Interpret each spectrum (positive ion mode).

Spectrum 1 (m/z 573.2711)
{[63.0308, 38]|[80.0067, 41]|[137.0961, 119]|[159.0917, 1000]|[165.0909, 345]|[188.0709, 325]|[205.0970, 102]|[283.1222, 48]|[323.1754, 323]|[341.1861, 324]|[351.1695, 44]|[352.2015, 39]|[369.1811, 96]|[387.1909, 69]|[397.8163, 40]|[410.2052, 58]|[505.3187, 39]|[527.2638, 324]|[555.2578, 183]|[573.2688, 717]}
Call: Best ion formula, uncertain: C32H37N4O6+. Confidence 0.68. Eluted at 11.1 min.
Assigned peaks: m/z 137.0961 C9H13O+; m/z 159.0917 C10H11N2+; m/z 165.0909 C10H13O2+; m/z 188.0709 C11H10NO2+; m/z 205.0970 C11H13N2O2+; m/z 283.1222 C20H15N2+; m/z 323.1754 C20H23N2O2+; m/z 341.1861 C20H25N2O3+; m/z 351.1695 C21H23N2O3+; m/z 369.1811 C21H25N2O4+; m/z 387.1909 C21H27N2O5+; m/z 573.2688 C32H37N4O6+ precursor

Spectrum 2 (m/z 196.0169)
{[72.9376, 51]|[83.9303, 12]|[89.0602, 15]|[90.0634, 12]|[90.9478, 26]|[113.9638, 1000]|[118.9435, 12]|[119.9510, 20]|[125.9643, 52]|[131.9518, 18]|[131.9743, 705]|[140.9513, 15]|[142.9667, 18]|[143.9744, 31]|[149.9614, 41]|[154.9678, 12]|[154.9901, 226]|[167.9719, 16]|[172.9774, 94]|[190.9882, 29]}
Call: Reads as inorganic or metal-containing ion. Confidence 0.80. Eluted at 11.2 min.

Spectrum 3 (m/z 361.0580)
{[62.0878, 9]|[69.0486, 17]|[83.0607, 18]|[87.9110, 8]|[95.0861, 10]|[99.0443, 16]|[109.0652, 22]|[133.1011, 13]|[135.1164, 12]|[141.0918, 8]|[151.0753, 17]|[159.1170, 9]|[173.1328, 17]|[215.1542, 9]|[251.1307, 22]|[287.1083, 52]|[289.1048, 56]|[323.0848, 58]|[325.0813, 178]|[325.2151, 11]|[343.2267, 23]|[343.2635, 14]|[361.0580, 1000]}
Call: Mass differences fit HCl to 325.0813. By mass alone: 159.1170 C12H15+, 133.1011 C10H13+, 109.0652 C7H9O+, 99.0443 C5H7O2+, 83.0607 C4H7N2+. Eluted at 11.2 min.

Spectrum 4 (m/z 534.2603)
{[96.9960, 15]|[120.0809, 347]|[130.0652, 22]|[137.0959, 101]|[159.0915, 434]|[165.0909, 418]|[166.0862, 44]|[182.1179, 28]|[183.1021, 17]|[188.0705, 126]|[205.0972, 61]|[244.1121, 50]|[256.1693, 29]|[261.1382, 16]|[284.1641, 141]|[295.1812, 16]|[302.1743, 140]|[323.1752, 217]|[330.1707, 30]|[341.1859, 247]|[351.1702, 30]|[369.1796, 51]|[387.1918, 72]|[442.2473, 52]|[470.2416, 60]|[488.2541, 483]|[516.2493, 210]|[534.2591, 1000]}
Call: C30H36N3O6+; most likely C30H35N3O6 as [M+H]+. No structure assigned. Likely class: Carboxylic acids and derivatives. Confidence 0.85. Eluted at 11.3 min.
Assigned peaks: m/z 120.0809 C8H10N+; m/z 130.0652 C9H8N+; m/z 137.0959 C9H13O+; m/z 159.0915 C10H11N2+; m/z 165.0909 C10H13O2+; m/z 166.0862 C9H12NO2+; m/z 182.1179 C10H16NO2+; m/z 188.0705 C11H10NO2+; m/z 205.0972 C11H13N2O2+; m/z 244.1121 C18H14N+; m/z 256.1693 C17H22NO+; m/z 284.1641 C18H22NO2+; m/z 302.1743 C18H24NO3+; m/z 323.1752 C20H23N2O2+; m/z 330.1707 C19H24NO4+; m/z 341.1859 C20H25N2O3+; m/z 351.1702 C21H23N2O3+; m/z 387.1918 C21H27N2O5+; m/z 470.2416 C26H34N2O6+•; m/z 488.2541 C29H34N3O4+; m/z 516.2493 C30H34N3O5+; m/z 534.2591 C30H36N3O6+ precursor

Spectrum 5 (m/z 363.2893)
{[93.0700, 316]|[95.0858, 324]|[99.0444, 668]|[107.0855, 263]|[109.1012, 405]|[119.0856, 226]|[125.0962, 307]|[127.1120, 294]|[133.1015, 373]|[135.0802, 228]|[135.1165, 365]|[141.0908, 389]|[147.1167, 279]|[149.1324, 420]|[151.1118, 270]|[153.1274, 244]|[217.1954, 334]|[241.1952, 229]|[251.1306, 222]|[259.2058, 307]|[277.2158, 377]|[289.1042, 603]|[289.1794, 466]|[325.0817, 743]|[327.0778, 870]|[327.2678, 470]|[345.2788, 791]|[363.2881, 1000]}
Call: Best ion formula, uncertain: C23H39O3+. Confidence 0.83. Eluted at 11.4 min.
Assigned peaks: m/z 93.0700 C7H9+; m/z 95.0858 C7H11+; m/z 99.0444 C5H7O2+; m/z 107.0855 C8H11+; m/z 109.1012 C8H13+; m/z 119.0856 C9H11+; m/z 125.0962 C8H13O+; m/z 127.1120 C8H15O+; m/z 133.1015 C10H13+; m/z 135.0802 C9H11O+; m/z 135.1165 C10H15+; m/z 141.0908 C8H13O2+; m/z 147.1167 C11H15+; m/z 149.1324 C11H17+; m/z 151.1118 C10H15O+; m/z 153.1274 C10H17O+; m/z 217.1954 C16H25+; m/z 259.2058 C18H27O+; m/z 277.2158 C18H29O2+; m/z 327.2678 C23H35O+; m/z 345.2788 C23H37O2+; m/z 363.2881 C23H39O3+ precursor
Structure candidates for C23H38O3 [M+H]+, most likely first: CC1(C2CCC3C4CCC5CC(O)CCC5(C)C4CCC32C)OCCO1: 20%; CC(=O)C1C(C)CC2C3CC(C)C4(O)CC(O)CCC4(C)C3CCC21C: 11%; CCC1(O)CCC2(C)C(CCC3C2CCC2(C)C3CCC23OCCO3)C1: 5%; not listed: 64%

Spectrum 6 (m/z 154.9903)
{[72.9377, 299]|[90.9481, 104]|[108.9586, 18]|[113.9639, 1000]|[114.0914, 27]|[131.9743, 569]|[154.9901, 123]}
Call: Reads as inorganic or metal-containing ion. Confidence 0.80. Eluted at 11.5 min.

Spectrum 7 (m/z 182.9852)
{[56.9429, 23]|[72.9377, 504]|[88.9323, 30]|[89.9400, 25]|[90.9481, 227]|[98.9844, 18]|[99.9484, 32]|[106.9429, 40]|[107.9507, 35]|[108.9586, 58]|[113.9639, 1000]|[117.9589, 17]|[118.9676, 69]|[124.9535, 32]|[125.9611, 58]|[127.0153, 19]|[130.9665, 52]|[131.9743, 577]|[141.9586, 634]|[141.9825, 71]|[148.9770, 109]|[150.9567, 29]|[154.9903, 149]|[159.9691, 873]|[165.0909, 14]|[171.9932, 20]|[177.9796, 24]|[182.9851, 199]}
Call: Reads as inorganic or metal-containing ion. Confidence 0.80. Eluted at 11.6 min.

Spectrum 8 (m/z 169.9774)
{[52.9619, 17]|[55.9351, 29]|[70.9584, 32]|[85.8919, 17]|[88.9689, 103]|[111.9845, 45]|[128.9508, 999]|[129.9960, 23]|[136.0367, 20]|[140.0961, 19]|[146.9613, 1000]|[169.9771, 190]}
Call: Reads as inorganic or metal-containing ion. Confidence 0.80. Eluted at 11.7 min.

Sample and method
Species: Solanum
MS platform: Q Exactive Plus
Preparation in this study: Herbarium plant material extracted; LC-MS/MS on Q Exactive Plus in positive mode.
Material: herbarium plant specimen
Method: positive mode, Q Exactive Plus
Dataset: RFA Herbarium Solanum samples 2018
Tags: Solanum, Herbarium
